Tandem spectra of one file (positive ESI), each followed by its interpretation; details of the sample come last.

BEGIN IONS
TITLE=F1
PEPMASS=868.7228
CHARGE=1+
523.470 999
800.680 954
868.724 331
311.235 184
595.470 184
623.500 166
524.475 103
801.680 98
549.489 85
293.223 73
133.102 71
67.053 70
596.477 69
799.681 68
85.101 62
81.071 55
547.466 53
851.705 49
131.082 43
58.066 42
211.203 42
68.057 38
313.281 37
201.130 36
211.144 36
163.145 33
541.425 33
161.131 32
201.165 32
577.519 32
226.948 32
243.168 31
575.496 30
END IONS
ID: Small ions: 85.101 C6H13+, 67.053 C5H7+.

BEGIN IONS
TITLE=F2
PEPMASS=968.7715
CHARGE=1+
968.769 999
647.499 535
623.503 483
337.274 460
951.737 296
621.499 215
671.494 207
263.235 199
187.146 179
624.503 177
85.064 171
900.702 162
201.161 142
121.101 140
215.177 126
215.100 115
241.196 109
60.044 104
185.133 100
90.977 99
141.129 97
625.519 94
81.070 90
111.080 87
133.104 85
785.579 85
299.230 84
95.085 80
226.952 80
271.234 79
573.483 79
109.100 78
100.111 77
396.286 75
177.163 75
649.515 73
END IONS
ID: Tentative composition C63H102NO6+.

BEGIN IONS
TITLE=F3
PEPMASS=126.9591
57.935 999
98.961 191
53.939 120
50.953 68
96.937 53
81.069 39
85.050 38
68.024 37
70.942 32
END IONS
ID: Likely inorganic or metal-containing ion.

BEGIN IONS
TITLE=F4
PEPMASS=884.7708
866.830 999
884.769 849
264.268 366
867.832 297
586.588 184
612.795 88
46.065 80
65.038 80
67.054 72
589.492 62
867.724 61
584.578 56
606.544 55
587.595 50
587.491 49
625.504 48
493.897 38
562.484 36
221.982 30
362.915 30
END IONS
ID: Tentative composition C56H102NO6+. This scan alone may not settle the call.

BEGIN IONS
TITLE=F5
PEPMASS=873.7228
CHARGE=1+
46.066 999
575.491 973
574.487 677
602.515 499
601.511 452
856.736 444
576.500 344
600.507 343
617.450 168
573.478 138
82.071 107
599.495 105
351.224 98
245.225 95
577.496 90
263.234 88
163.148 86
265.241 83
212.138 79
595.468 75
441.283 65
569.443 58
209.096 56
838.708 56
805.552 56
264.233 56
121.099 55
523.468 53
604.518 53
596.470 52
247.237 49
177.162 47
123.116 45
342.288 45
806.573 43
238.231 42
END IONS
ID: Small ions: 163.148 C12H19+, 46.066 C2H8N+.

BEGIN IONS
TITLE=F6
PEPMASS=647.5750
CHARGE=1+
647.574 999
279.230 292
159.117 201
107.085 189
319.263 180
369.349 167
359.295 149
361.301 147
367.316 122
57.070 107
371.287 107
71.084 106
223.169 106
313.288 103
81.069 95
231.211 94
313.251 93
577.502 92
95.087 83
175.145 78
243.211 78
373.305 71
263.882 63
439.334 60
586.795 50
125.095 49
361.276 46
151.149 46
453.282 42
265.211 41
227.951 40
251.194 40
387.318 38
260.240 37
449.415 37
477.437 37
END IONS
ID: Tentative composition C45H75O2+.

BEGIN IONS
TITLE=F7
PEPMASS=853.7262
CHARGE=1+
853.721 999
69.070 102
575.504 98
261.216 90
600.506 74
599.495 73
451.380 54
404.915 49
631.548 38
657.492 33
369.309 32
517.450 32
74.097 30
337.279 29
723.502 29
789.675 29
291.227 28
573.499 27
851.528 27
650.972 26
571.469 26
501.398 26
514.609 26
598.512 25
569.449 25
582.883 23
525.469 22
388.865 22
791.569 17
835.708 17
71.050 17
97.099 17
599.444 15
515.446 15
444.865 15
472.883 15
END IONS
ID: Tentative composition C55H97O6+.

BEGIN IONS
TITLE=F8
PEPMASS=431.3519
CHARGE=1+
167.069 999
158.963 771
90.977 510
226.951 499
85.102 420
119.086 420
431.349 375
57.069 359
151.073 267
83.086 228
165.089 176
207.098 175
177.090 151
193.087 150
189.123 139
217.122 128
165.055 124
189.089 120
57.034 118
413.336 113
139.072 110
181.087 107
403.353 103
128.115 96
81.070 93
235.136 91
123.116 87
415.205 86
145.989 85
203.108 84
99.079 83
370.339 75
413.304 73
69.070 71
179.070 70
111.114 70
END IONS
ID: Small ions: 119.086 C9H11+, 85.102 C6H13+, 83.086 C6H11+, 81.070 C6H9+, 69.070 C5H9+.

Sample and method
Sample origin: Homo sapiens
MS platform: 6545 Q-TOF LC/MS
Study: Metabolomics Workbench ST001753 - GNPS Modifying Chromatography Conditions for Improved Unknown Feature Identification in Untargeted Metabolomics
Tags: GNPS
